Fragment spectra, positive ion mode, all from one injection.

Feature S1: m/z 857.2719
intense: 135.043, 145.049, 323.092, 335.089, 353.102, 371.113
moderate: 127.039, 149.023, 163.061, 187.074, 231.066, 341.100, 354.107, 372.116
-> Tentatively O=C(c1ccc2c(c1)OCO2)C1COC(c2ccc3c(c2)OCO3)C1COC1OC(CO)C(OC2OC(CO)C(OC3OC(CO)C(O)C(O)C3O)C(O)C2O)C(O)C1O or a related isomer (C38H48O22, [M+H]+). Confidence 0.52. Observed at 4.1 min.
Assigned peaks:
371.113 C20H19O7+
353.102 C20H17O6+
341.100 C19H17O6+
335.089 C20H15O5+
323.092 C19H15O5+
231.066 C13H11O4+
187.074 C12H11O2+
163.061 C6H11O5+
149.023 C8H5O3+
145.049 C6H9O4+
135.043 C8H7O2+
127.039 C6H7O3+

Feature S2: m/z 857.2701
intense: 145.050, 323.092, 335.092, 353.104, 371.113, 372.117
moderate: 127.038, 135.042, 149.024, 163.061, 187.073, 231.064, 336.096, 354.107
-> Tentatively O=C(c1ccc2c(c1)OCO2)C1COC(c2ccc3c(c2)OCO3)C1COC1OC(CO)C(OC2OC(CO)C(OC3OC(CO)C(O)C(O)C3O)C(O)C2O)C(O)C1O or a related isomer (C38H48O22, [M+H]+). Confidence 0.52. Observed at 4.1 min.
Assigned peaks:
371.113 C20H19O7+
335.092 C20H15O5+
323.092 C19H15O5+
231.064 C13H11O4+
163.061 C6H11O5+
149.024 C8H5O3+
145.050 C6H9O4+

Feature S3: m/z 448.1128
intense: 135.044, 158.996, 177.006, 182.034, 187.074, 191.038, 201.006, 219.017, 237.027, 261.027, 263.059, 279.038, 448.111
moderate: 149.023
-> Likely calcium adduct ion: CaC16H26NO11+. Confidence 0.52. Observed at 4.2 min.

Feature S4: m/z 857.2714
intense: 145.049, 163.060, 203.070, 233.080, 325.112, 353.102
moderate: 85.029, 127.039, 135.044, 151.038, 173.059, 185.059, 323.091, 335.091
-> Tentatively OCC1OC(OCC2OC(Oc3cc4c(cc3C3OCC5C(c6ccc7c(c6)OCO7)OCC35)OCO4)C(OC3OC(CO)C(O)C(O)C3O)C(O)C2O)C(O)C(O)C1O or a related isomer (C38H48O22, [M+H]+). Confidence 0.52. Observed at 4.2 min.
Ranked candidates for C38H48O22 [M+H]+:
OCC1OC(OCC2OC(Oc3cc4c(cc3C3OCC5C(c6ccc7c(c6)OCO7)OCC35)OCO4)C(OC3OC(CO)C(O)C(O)C3O)C(O)C2O)C(O)C(O)C1O (26%)
OCC1OC(OCC2OC(Oc3cc4c(cc3C3OCC5C(c6ccc7c(c6)OCO7)OCC35)OCO4)C(O)C(OC3OC(CO)C(O)C(O)C3O)C2O)C(O)C(O)C1O (7%)
OCC1OC(OCC2OC(OCC3OC(Oc4cc5c(cc4C4OCC6C(c7ccc8c(c7)OCO8)OCC46)OCO5)C(O)C(O)C3O)C(O)C(O)C2O)C(O)C(O)C1O (5%)
OCC1OC(OCC2OC(Oc3cc(C4OCC5C(c6ccc7c(c6)OCO7)OCC45)cc4c3OCO4)C(OC3OC(CO)C(O)C(O)C3O)C(O)C2O)C(O)C(O)C1O (5%)
other (57%)
Assigned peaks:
353.102 C20H17O6+
335.091 C20H15O5+
325.112 C12H21O10+
323.091 C19H15O5+
233.080 C13H13O4+
203.070 C12H11O3+
185.059 C12H9O2+
173.059 C11H9O2+
163.060 C6H11O5+
151.038 C8H7O3+
145.049 C6H9O4+
135.044 C8H7O2+
127.039 C6H7O3+
85.029 C4H5O2+

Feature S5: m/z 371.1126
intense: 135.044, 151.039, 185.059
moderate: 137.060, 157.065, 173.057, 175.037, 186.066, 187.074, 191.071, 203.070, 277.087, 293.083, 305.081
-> Tentatively Oc1c(C2OCC3C(c4ccc5c(c4)OCO5)OCC23)ccc2c1OCO2 or a related isomer (C20H18O7, [M+H]+). Confidence 0.50. Observed at 4.2 min.
Ranked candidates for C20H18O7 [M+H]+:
sesamolin, c1cc2c(cc1OC1OCC3C(c4ccc5c(c4)OCO5)OCC13)OCO2 (30%)
Episesaminol, Oc1cc2c(cc1C1OCC3C(c4ccc5c(c4)OCO5)OCC13)OCO2 (30%)
Oc1cc(C2OCC3C(c4ccc5c(c4)OCO5)OCC23)cc2c1OCO2 (5%)
Oc1c(C2OCC3C(c4ccc5c(c4)OCO5)OCC23)ccc2c1OCO2 (5%)
c1cc2c(cc1C1OCC3C(COC3c3ccc4c(c3)OCO4)O1)OCO2 (5%)
other (25%)
Assigned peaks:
305.081 C19H13O4+ (loss of CH6O3)
277.087 C18H13O3+ (loss of C2H6O4)
203.070 C12H11O3+
187.074 C12H11O2+
185.059 C12H9O2+
157.065 C11H9O+
151.039 C8H7O3+
137.060 C8H9O2+
135.044 C8H7O2+

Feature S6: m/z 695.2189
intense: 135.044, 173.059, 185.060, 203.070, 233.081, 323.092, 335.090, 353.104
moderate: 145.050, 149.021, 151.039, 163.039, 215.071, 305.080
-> Tentatively OCC1OC(OC2C(O)C(CO)OC(Oc3cc4c(cc3C3OCC5C(c6ccc7c(c6)OCO7)OCC35)OCO4)C2O)C(O)C(O)C1O or a related isomer (C32H38O17, [M+H]+). Likely class: Lignan glycosides. Confidence 0.52. Observed at 4.2 min.
Ranked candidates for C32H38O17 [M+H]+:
Neocuscutoside C, OCC1OC(OCC2OC(Oc3cc4c(cc3C3OCC5C(c6ccc7c(c6)OCO7)OCC35)OCO4)C(O)C(O)C2O)C(O)C(O)C1O (20%)
Sesaminol glucosyl-(1->2)-glucoside, OCC1OC(OC2C(Oc3cc4c(cc3C3OCC5C(c6ccc7c(c6)OCO7)OCC35)OCO4)OC(CO)C(O)C2O)C(O)C(O)C1O (16%)
OCC1OC(OC2C(CO)OC(Oc3cc4c(cc3C3OCC5C(c6ccc7c(c6)OCO7)OCC35)OCO4)C(O)C2O)C(O)C(O)C1O (7%)
OCC1OC(OC2C(O)C(CO)OC(Oc3cc4c(cc3C3OCC5C(c6ccc7c(c6)OCO7)OCC35)OCO4)C2O)C(O)C(O)C1O (4%)
other (53%)
Assigned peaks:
335.090 C20H15O5+
323.092 C19H15O5+
305.080 C19H13O4+
233.081 C13H13O4+
215.071 C13H11O3+
203.070 C12H11O3+
185.060 C12H9O2+
173.059 C11H9O2+
163.039 C9H7O3+
151.039 C8H7O3+
145.050 C6H9O4+
135.044 C8H7O2+

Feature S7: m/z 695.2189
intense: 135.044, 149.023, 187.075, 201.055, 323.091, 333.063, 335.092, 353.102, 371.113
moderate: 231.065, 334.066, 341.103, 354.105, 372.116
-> Tentatively O=C(c1ccc2c(c1)OCO2)C1COC(c2ccc3c(c2)OCO3)C1COC1OC(CO)C(OC2OC(CO)C(O)C(O)C2O)C(O)C1O or a related isomer (C32H38O17, [M+H]+). Likely class: Lignan glycosides. Confidence 0.52. Observed at 4.4 min.
Assigned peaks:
371.113 C20H19O7+
353.102 C20H17O6+
341.103 C19H17O6+
335.092 C20H15O5+
334.066 C16H14O8+•
323.091 C19H15O5+
231.065 C13H11O4+
201.055 C12H9O3+
187.075 C12H11O2+
149.023 C8H5O3+
135.044 C8H7O2+

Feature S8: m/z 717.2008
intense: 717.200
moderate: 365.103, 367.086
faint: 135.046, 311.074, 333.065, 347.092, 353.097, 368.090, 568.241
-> Tentatively O=C(c1ccc2c(c1)OCO2)C1COC(c2ccc3c(c2)OCO3)C1COC1OC(CO)C(OC2OC(CO)C(O)C(O)C2O)C(O)C1O or a related isomer (C32H38O17, [M+Na]+). Confidence 0.50. Observed at 4.4 min.
Ranked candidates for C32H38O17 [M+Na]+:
O=C(c1ccc2c(c1)OCO2)C1COC(c2ccc3c(c2)OCO3)C1COC1OC(CO)C(OC2OC(CO)C(O)C(O)C2O)C(O)C1O (6%)
O=C(c1ccc2c(c1)OCO2)C1COC(c2ccc3c(c2)OCO3)C1COC1OC(CO)C(O)C(O)C1OC1OC(CO)C(O)C(O)C1O (6%)
other (88%)
Assigned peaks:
717.200 precursor
347.092 C21H15O5+

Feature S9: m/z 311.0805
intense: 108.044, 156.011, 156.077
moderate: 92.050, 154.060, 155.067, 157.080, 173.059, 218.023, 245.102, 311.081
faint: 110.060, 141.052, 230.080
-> [M+H]+ of C12H14N4O4S, probably Sulfadimethoxine, COc1cc(NS(=O)(=O)c2ccc(N)cc2)nc(OC)n1. Likely class: Benzene and substituted derivatives. Confidence 0.79. Observed at 4.4 min.
Ranked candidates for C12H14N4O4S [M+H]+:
Sulfadimethoxine, COc1cc(NS(=O)(=O)c2ccc(N)cc2)nc(OC)n1 (79%)
sulphamoprine, COc1cc(OC)nc(NS(=O)(=O)c2ccc(N)cc2)n1 (9%)
Sulfadoxine, COc1ncnc(NS(=O)(=O)c2ccc(N)cc2)c1OC (5%)
other (7%)
Assigned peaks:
311.081 precursor
245.102 C12H13N4O2+ (loss of H2O2S)
218.023 C6H8N3O4S+ from *S(=O)(=O)Nc1cc(OC)nc(OC)n1
156.077 C6H10N3O2+ from *Nc1cc(OC)nc(OC)n1
156.011 C6H6NO2S+ from *S(=O)(=O)c1ccc(N)cc1
154.060 C6H8N3O2+ from *Nc1cc(OC)nc(OC)n1
108.044 C6H6NO+
92.050 C6H6N+ from *c1ccc(N)cc1

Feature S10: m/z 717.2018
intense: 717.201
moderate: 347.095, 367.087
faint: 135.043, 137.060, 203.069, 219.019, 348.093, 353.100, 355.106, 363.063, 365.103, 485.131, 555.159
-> Tentatively OCC1OC(OC2C(CO)OC(Oc3cc4c(cc3C3OCC5C(c6ccc7c(c6)OCO7)OCC35)OCO4)C(O)C2O)C(O)C(O)C1O or a related isomer (C32H38O17, [M+Na]+). Likely class: Lignan glycosides. Confidence 0.51. Observed at 4.4 min.
Ranked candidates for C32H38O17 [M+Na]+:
Neocuscutoside C, OCC1OC(OCC2OC(Oc3cc4c(cc3C3OCC5C(c6ccc7c(c6)OCO7)OCC35)OCO4)C(O)C(O)C2O)C(O)C(O)C1O (13%)
Sesaminol glucosyl-(1->2)-glucoside, OCC1OC(OC2C(Oc3cc4c(cc3C3OCC5C(c6ccc7c(c6)OCO7)OCC35)OCO4)OC(CO)C(O)C2O)C(O)C(O)C1O (6%)
OCC1OC(OC2C(CO)OC(Oc3cc4c(cc3C3OCC5C(c6ccc7c(c6)OCO7)OCC35)OCO4)C(O)C2O)C(O)C(O)C1O (6%)
other (75%)
Assigned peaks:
717.201 precursor
485.131 C21H25O13+
137.060 C8H9O2+

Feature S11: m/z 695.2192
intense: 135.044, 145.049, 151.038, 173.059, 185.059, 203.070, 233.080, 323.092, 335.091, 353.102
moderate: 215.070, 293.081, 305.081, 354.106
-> Tentatively OCC1OC(OC2C(O)C(CO)OC(Oc3cc4c(cc3C3OCC5C(c6ccc7c(c6)OCO7)OCC35)OCO4)C2O)C(O)C(O)C1O or a related isomer (C32H38O17, [M+H]+). Likely class: Lignan glycosides. Confidence 0.52. Observed at 4.5 min.
Ranked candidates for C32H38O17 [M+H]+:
Neocuscutoside C, OCC1OC(OCC2OC(Oc3cc4c(cc3C3OCC5C(c6ccc7c(c6)OCO7)OCC35)OCO4)C(O)C(O)C2O)C(O)C(O)C1O (20%)
Sesaminol glucosyl-(1->2)-glucoside, OCC1OC(OC2C(Oc3cc4c(cc3C3OCC5C(c6ccc7c(c6)OCO7)OCC35)OCO4)OC(CO)C(O)C2O)C(O)C(O)C1O (16%)
OCC1OC(OC2C(CO)OC(Oc3cc4c(cc3C3OCC5C(c6ccc7c(c6)OCO7)OCC35)OCO4)C(O)C2O)C(O)C(O)C1O (7%)
OCC1OC(OC2C(O)C(CO)OC(Oc3cc4c(cc3C3OCC5C(c6ccc7c(c6)OCO7)OCC35)OCO4)C2O)C(O)C(O)C1O (4%)
other (53%)
Assigned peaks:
353.102 C20H17O6+
335.091 C20H15O5+
323.092 C19H15O5+
305.081 C19H13O4+
293.081 C18H13O4+
233.080 C13H13O4+
215.070 C13H11O3+
203.070 C12H11O3+
185.059 C12H9O2+
173.059 C11H9O2+
151.038 C8H7O3+
145.049 C6H9O4+
135.044 C8H7O2+

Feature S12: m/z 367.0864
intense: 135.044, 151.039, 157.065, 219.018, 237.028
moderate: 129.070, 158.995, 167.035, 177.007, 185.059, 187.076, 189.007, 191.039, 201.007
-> Likely calcium adduct ion: CaC7H23N2O12+. Confidence 0.55. Observed at 4.5 min.

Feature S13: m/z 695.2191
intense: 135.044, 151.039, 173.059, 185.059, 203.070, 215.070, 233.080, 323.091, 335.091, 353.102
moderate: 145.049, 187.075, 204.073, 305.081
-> Tentatively OCC1OC(OC2C(O)C(CO)OC(Oc3cc4c(cc3C3OCC5C(c6ccc7c(c6)OCO7)OCC35)OCO4)C2O)C(O)C(O)C1O or a related isomer (C32H38O17, [M+H]+). Likely class: Lignan glycosides. Confidence 0.52. Observed at 4.5 min.
Ranked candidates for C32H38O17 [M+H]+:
Neocuscutoside C, OCC1OC(OCC2OC(Oc3cc4c(cc3C3OCC5C(c6ccc7c(c6)OCO7)OCC35)OCO4)C(O)C(O)C2O)C(O)C(O)C1O (20%)
Sesaminol glucosyl-(1->2)-glucoside, OCC1OC(OC2C(Oc3cc4c(cc3C3OCC5C(c6ccc7c(c6)OCO7)OCC35)OCO4)OC(CO)C(O)C2O)C(O)C(O)C1O (16%)
OCC1OC(OC2C(CO)OC(Oc3cc4c(cc3C3OCC5C(c6ccc7c(c6)OCO7)OCC35)OCO4)C(O)C2O)C(O)C(O)C1O (7%)
OCC1OC(OC2C(O)C(CO)OC(Oc3cc4c(cc3C3OCC5C(c6ccc7c(c6)OCO7)OCC35)OCO4)C2O)C(O)C(O)C1O (4%)
other (53%)
Assigned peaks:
353.102 C20H17O6+
335.091 C20H15O5+
323.091 C19H15O5+
305.081 C19H13O4+
233.080 C13H13O4+
215.070 C13H11O3+
203.070 C12H11O3+
187.075 C12H11O2+
185.059 C12H9O2+
173.059 C11H9O2+
151.039 C8H7O3+
145.049 C6H9O4+
135.044 C8H7O2+

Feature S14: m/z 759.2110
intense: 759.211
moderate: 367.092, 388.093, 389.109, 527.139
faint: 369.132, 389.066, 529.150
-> Best ion formula, uncertain: C34H40NaO18+. Confidence 0.72. Observed at 4.8 min.
Assigned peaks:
759.211 precursor
389.109 C16H21O11+
367.092 C22H16NaO4+

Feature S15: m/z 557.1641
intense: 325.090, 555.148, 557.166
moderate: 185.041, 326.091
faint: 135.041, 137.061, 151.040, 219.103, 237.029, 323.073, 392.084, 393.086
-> Ion formula C26H30NaO12+; adduct and structure open. A better scan would help confirm this. Observed at 4.9 min.

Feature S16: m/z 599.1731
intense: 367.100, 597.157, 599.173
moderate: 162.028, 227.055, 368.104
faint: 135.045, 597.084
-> Likely formula C28H32O13 ([M+Na]+, ion C28H32NaO13+). Confidence 0.86. Observed at 5.2 min.
Assigned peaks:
599.173 precursor
227.055 C10H11O6+
135.045 C8H7O2+

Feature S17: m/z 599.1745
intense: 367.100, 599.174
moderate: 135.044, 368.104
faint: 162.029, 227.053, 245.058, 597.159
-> Likely formula C28H32O13 ([M+Na]+, ion C28H32NaO13+). Confidence 0.89. Observed at 5.3 min.
Assigned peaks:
599.174 precursor
135.044 C8H7O2+

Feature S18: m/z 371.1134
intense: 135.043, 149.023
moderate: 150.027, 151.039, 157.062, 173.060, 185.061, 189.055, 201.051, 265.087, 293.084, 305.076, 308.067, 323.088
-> Likely formula C20H18O7 ([M+H]+, ion C20H19O7+). Confidence 0.87. Observed at 5.4 min.
Ranked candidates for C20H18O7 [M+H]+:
Sesaminone, O=C(c1ccc2c(c1)OCO2)C1COC(c2ccc3c(c2)OCO3)C1CO (15%)
4-Hydroxysesamin, OC1OC(c2ccc3c(c2)OCO3)C2COC(c3ccc4c(c3)OCO4)C12 (9%)
paulownin, OC12COC(c3ccc4c(c3)OCO4)C1COC2c1ccc2c(c1)OCO2 (7%)
OC1OCC2C(c3ccc4c(c3)OCO4)OC(c3ccc4c(c3)OCO4)C12 (3%)
OC1(c2ccc3c(c2)OCO3)OCC2C(c3ccc4c(c3)OCO4)OCC21 (in silico) (3%)
other (63%)
Assigned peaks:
265.087 C17H13O3+
189.055 C11H9O3+
173.060 C11H9O2+
151.039 C8H7O3+
149.023 C8H5O3+
135.043 C8H7O2+

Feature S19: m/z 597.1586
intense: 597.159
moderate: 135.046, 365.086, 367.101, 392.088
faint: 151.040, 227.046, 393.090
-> Likely formula C28H30O13 ([M+Na]+, ion C28H30NaO13+). Confidence 0.89. Observed at 5.4 min.
Ranked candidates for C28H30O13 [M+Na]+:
CC(=O)OCC1OC(Oc2cc3c(cc2C2OCC4C(c5ccc6c(c5)OCO6)OCC24)OCO3)C(O)C(O)C1O (in silico) (14%)
CC(=O)OC1C(O)C(CO)OC(Oc2cc3c(cc2C2OCC4C(c5ccc6c(c5)OCO6)OCC24)OCO3)C1O (in silico) (4%)
other (82%)
Assigned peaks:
597.159 precursor
227.046 C15H8NaO+
151.040 C8H7O3+

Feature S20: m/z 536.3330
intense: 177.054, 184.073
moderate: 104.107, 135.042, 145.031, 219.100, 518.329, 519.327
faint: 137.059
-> Likely formula C26H50NO8P ([M+H]+, ion C26H51NO8P+). Likely class: Glycerophospholipids. Confidence 0.94. Observed at 5.8 min.
Assigned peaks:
219.100 C13H15O3+
184.073 C5H15NO4P+
177.054 C10H9O3+
137.059 C8H9O2+
104.107 C5H14NO+

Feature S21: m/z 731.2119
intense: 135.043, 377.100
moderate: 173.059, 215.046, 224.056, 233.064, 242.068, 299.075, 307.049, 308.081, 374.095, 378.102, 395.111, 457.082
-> Best ion formula, uncertain: C40H36NaO12+. Confidence 0.88. Observed at 6.4 min.
Assigned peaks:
242.068 C16H11NaO+•
215.046 C14H8NaO+
173.059 C11H9O2+
135.043 C8H7O2+

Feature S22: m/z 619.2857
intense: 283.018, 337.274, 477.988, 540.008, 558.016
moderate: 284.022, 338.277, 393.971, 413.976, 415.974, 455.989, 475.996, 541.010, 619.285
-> Likely the lipid LPI 18:2 (C27H49O12P, [M+Na]+). Much of the strong signal is not assigned to this ion. Observed at 6.5 min.

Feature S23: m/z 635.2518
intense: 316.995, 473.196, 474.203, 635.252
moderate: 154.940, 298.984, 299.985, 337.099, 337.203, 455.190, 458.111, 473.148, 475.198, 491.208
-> Mass differences fit C6H10O5 to 473.196, C6H12O6 to 455.190. No formula scored well. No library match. Observed at 6.5 min.

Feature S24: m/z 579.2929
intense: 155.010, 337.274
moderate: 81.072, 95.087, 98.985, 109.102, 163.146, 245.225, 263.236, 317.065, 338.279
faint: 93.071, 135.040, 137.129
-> Best ion formula, uncertain: C27H48O11P+. Likely class: Glycerophospholipids. Confidence 0.80. Observed at 6.6 min.
Assigned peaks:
337.274 C21H37O3+
263.236 C18H31O+
245.225 C18H29+
155.010 C3H8O5P+
98.985 H4O4P+

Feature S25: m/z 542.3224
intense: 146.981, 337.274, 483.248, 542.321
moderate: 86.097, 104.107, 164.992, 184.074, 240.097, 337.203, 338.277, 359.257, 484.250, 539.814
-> Likely formula C26H50NO7P ([M+Na]+, ion C26H50NNaO7P+). Likely class: Glycerophospholipids. Confidence 0.99. Observed at 6.7 min.
Assigned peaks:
542.321 precursor
483.248 C23H41NaO7P+ (loss of C3H9N)
337.274 C21H37O3+
164.992 C2H7NaO5P+
146.981 C2H5NaO4P+
104.107 C5H14NO+

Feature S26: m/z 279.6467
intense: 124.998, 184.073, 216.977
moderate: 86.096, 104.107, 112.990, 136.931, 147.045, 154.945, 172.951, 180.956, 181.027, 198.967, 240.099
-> No formula scored well. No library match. Observed at 6.7 min.

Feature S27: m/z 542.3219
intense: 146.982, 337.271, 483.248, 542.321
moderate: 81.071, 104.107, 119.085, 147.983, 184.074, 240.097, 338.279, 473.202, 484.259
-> Likely formula C26H50NO7P ([M+Na]+, ion C26H50NNaO7P+). Likely class: Glycerophospholipids. Confidence 0.99. Observed at 6.8 min.
Assigned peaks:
542.321 precursor
483.248 C23H41NaO7P+ (loss of C3H9N)
146.982 C2H5NaO4P+
119.085 C9H11+
104.107 C5H14NO+

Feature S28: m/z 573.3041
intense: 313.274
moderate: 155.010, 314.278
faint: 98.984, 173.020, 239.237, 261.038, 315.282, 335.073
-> Likely the lipid LPI 16:0 (C25H49O12P, [M+H]+). Confidence 0.90. Observed at 6.8 min.
Assigned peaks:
313.274 C19H37O3+
155.010 C3H8O5P+

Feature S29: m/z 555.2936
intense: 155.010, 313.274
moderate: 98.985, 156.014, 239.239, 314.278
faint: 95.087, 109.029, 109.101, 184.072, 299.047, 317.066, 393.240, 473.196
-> Likely the lipid LPI 16:0 (C25H49O12P, [M+H-H2O]+). Confidence 0.73. Observed at 6.8 min.
Assigned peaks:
313.274 C19H37O3+
155.010 C3H8O5P+
109.029 C6H5O2+
98.985 H4O4P+

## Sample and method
Source given for the study: food metagenome
MS platform: maXis
Study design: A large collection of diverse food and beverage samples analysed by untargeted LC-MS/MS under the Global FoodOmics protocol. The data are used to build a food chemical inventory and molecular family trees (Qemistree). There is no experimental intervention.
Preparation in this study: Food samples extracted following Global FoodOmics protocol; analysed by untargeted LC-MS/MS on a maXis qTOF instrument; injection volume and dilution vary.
Material: Roasted Sesame Seed
Study: GFOP - subsets - Qemistree
Keywords: food, global foodomics
MassIVE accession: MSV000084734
